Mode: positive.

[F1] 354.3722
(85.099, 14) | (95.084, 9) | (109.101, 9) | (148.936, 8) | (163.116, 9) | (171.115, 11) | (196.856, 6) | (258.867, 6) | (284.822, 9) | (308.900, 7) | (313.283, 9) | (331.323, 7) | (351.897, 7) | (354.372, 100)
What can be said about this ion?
Tentative composition C23H48NO+. A better scan would help confirm this. Eluted at 6.2 min.

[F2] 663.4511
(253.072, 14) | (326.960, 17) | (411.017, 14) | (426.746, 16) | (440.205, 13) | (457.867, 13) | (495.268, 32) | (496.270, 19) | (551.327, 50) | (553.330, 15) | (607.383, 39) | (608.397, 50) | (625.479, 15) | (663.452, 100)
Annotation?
Tentatively Tris(2,4-di-tert-butylphenyl)phosphate, CC(C)(C)c1ccc(OP(=O)(Oc2ccc(C(C)(C)C)cc2C(C)(C)C)Oc2ccc(C(C)(C)C)cc2C(C)(C)C)c(C(C)(C)C)c1 or a related isomer (C42H63O4P, [M+H]+). Eluted at 6.3 min.

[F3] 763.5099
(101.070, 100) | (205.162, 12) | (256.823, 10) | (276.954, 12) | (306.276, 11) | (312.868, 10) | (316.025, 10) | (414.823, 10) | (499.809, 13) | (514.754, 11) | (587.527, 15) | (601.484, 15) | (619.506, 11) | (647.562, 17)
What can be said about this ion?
Tentative composition C42H76KO9+. Another ion of the same compound would help confirm this. Some main peaks are unassigned, so the spectrum may be mixed. Eluted at 6.4 min.

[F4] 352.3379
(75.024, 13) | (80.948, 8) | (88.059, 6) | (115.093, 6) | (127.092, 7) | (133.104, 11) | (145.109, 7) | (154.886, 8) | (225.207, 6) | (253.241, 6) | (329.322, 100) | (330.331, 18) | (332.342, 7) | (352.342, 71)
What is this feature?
Unknown. Eluted at 6.8 min.

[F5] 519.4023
(237.147, 16) = C14H21O3+ | (239.164, 99) = C14H23O3+ | (240.175, 11) | (247.160, 6) | (265.177, 3) | (293.206, 15) | (303.234, 21) | (304.234, 3) | (321.244, 11) = C20H33O3+ | (377.266, 7) = C23H37O4+ | (391.280, 8) = C24H39O4+ | (503.403, 3) | (517.387, 19) | (519.402, 100) = C32H55O5+ (precursor)
Identity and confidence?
Tentative composition C32H55O5+. A better scan would help confirm this. Estimated probability 0.72. Eluted at 5.8 min.

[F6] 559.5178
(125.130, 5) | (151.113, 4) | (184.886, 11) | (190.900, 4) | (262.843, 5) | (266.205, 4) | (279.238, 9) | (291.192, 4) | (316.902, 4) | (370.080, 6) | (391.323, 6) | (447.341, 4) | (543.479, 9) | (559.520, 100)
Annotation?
Tentative composition C34H68N2NaO2+. Another ion of the same compound would help confirm this. Eluted at 6.0 min.

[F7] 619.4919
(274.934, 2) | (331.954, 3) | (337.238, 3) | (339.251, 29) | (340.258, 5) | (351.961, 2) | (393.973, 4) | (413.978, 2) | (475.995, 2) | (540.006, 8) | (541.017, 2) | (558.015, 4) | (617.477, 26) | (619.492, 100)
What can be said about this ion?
Tentative composition C38H67O6+. A better scan would help confirm this. Eluted at 5.9 min.

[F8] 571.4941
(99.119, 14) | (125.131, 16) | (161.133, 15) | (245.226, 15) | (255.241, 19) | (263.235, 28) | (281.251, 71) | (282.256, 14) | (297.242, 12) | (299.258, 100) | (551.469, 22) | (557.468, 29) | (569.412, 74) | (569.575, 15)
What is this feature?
Tentative composition C34H67O6+. A better scan would help confirm this. Eluted at 5.7 min.

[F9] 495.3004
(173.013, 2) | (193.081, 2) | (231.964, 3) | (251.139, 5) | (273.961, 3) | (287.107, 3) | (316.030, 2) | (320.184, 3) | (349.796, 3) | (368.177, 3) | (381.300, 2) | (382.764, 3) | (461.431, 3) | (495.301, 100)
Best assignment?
The ion is C29H45NaO3P+. Another ion of the same compound would help confirm this. Eluted at 5.9 min.

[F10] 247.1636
(124.053, 5) | (124.086, 100) = C6H10N3+ | (125.086, 10) | (125.099, 7) | (148.082, 6) | (165.124, 5) | (175.075, 5) | (188.042, 2) | (189.165, 5) | (233.165, 6) | (247.167, 11) = C12H19N6+ (precursor)
Identity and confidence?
Tentative composition C12H19N6+. A better scan would help confirm this. Estimated probability 0.88. Eluted at 5.9 min.

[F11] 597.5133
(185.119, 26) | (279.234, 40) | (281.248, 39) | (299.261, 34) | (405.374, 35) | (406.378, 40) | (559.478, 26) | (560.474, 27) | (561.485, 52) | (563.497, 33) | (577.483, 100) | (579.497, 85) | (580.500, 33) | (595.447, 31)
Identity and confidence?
Tentative composition C36H69O6+. A better scan would help confirm this. Eluted at 5.9 min.

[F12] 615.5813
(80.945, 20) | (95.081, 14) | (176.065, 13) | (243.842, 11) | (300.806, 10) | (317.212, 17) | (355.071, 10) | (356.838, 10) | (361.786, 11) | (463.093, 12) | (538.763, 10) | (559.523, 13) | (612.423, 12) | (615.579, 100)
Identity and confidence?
The ion is C38H76N2NaO2+. Another ion of the same compound would help confirm this. Eluted at 6.3 min.

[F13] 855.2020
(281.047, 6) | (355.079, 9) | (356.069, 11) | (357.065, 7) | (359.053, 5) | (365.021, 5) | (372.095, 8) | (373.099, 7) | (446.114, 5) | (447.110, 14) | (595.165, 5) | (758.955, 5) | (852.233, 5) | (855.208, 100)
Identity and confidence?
Tentative composition C42H40NaO18+. A better scan would help confirm this. Estimated probability 0.72. Eluted at 6.8 min.

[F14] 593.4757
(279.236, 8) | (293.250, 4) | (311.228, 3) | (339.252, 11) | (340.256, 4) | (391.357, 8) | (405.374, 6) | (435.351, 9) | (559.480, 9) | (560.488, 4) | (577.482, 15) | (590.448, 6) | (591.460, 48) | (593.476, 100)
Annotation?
Tentative composition C36H65O6+. A better scan would help confirm this. Eluted at 5.8 min.

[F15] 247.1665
(80.945, 9) | (83.057, 6) | (107.952, 4) | (117.957, 5) | (124.086, 100) = C6H10N3+ | (125.086, 4) | (148.087, 15) = C8H10N3+ | (162.905, 3) | (189.105, 5) | (206.144, 5) | (217.887, 4) | (247.168, 12) = C12H19N6+ (precursor)
What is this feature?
Tentative composition C12H19N6+. A better scan would help confirm this. Estimated probability 0.90. Eluted at 6.5 min.

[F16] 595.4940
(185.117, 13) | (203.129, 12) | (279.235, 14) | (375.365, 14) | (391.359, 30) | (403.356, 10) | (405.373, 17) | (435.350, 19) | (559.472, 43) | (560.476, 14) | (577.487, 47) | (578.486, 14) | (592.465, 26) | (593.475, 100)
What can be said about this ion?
Tentative composition C36H67O6+. Eluted at 5.7 min.

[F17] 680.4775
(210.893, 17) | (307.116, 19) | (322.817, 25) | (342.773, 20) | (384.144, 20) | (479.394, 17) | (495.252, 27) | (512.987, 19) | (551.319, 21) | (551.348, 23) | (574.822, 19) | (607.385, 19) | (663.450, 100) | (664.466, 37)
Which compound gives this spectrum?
Tentative composition C42H67NO4P+. A better scan would help confirm this. Eluted at 6.3 min.

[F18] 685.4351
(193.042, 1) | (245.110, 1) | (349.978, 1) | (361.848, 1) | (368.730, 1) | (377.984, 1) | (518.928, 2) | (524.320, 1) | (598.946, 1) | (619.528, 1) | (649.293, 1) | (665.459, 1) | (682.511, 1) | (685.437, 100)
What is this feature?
The ion is C42H63NaO4P+. Another ion of the same compound would help confirm this. Eluted at 6.3 min.

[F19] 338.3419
(83.084, 14) = C6H11+ | (95.085, 12) = C7H11+ | (97.101, 6) = C7H13+ | (111.078, 9) | (123.116, 6) = C9H15+ | (135.116, 10) = C10H15+ | (139.147, 7) = C10H19+ | (170.154, 10) = C10H20NO+ | (296.301, 7) | (303.304, 14) = C22H39+ | (321.316, 21) = C22H41O+ | (322.313, 6) | (322.335, 7) | (338.342, 100) = C22H44NO+ (precursor)
Best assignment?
C22H44NO+; most likely C22H43NO as [M+H]+. No structure assigned. Estimated probability 0.75. Eluted at 5.9 min.

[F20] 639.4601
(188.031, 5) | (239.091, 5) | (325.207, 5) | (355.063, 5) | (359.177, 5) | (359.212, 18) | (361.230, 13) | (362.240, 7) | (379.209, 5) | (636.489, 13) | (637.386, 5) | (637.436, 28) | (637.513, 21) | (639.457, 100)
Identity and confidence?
Tentative composition C38H64NaO6+. A better scan would help confirm this. Eluted at 5.8 min.

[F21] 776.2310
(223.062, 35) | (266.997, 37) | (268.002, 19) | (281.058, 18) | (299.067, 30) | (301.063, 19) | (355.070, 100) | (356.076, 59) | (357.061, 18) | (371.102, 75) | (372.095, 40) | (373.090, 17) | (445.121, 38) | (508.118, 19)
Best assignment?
Reads as siloxane background ion. A better scan would help confirm this. Estimated probability 0.93. Eluted at 6.4 min.

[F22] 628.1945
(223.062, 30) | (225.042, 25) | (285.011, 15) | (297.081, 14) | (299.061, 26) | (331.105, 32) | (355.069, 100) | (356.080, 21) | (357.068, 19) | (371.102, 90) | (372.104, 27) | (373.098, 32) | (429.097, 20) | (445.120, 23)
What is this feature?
Reads as siloxane background ion. A better scan would help confirm this. Estimated probability 0.93. Eluted at 5.7 min.

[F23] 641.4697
(133.098, 5) | (280.239, 5) | (283.264, 5) = C18H35O2+ | (296.125, 6) | (359.222, 5) = C22H31O4+ | (360.224, 5) | (361.233, 45) = C22H33O4+ | (361.280, 5) | (362.240, 21) | (436.467, 5) | (470.203, 5) | (638.395, 9) | (639.451, 21) | (641.473, 100) = C40H65O6+ (precursor)
Which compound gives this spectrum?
Tentative composition C40H65O6+. A better scan would help confirm this. Estimated probability 0.72. Eluted at 6.0 min.

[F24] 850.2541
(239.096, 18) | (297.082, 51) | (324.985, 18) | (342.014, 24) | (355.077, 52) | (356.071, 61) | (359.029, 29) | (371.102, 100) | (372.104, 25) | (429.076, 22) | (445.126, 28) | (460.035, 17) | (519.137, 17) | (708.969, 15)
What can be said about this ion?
Reads as siloxane background ion. A better scan would help confirm this. Estimated probability 0.93. Eluted at 6.8 min.

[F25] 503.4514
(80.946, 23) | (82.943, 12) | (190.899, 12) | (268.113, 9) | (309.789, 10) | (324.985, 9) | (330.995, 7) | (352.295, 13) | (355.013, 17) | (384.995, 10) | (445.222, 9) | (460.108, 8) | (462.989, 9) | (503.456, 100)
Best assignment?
The ion is C30H60N2NaO2+. Another ion of the same compound would help confirm this. Eluted at 6.5 min.

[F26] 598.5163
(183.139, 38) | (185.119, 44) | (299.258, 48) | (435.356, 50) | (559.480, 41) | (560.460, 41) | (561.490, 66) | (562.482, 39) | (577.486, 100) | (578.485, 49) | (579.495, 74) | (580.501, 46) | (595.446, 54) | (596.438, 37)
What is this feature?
Tentative composition C36H69O6+. The selected precursor is its M+1 isotope peak. Eluted at 5.9 min.

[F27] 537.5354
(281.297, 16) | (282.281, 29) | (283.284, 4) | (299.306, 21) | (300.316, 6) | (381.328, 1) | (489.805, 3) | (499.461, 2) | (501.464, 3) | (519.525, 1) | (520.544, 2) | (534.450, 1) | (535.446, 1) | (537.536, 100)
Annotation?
The ion is C34H69N2O2+. A better scan would help confirm this. Eluted at 6.0 min.

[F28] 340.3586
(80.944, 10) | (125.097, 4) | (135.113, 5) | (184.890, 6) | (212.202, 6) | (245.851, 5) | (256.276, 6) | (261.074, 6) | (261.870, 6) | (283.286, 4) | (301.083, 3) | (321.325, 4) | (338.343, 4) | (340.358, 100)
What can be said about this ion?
Tentative composition C22H46NO+. A better scan would help confirm this. Eluted at 6.3 min.

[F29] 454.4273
(107.967, 5) | (111.115, 4) | (166.123, 18) = C10H16NO+ | (167.129, 4) | (184.133, 18) = C10H18NO2+ | (270.315, 13) = C18H40N+ | (408.418, 8) = C27H54NO+ | (413.269, 9) | (436.369, 4) | (436.415, 100) = C28H54NO2+ | (437.418, 24) | (438.426, 5) | (452.388, 4) | (454.427, 31) = C28H56NO3+ (precursor)
What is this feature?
Tentatively 10-(octadecylamino)-10-oxodecanoic acid, CCCCCCCCCCCCCCCCCCNC(=O)CCCCCCCCC(=O)O or a related isomer (C28H55NO3, [M+H]+). Likely class: Fatty Acyls. Estimated probability 0.63. Eluted at 5.9 min.
Candidates for C28H55NO3 [M+H]+, with the chance of each: 10-(octadecylamino)-10-oxodecanoic acid, CCCCCCCCCCCCCCCCCCNC(=O)CCCCCCCCC(=O)O 0.63 | something else 0.37

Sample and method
Source: Homo sapiens
Mass spectrometer: maXis
Study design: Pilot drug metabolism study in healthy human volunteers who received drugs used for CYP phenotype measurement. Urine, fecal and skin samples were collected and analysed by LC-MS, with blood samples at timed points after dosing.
Project: DrugMetabolism
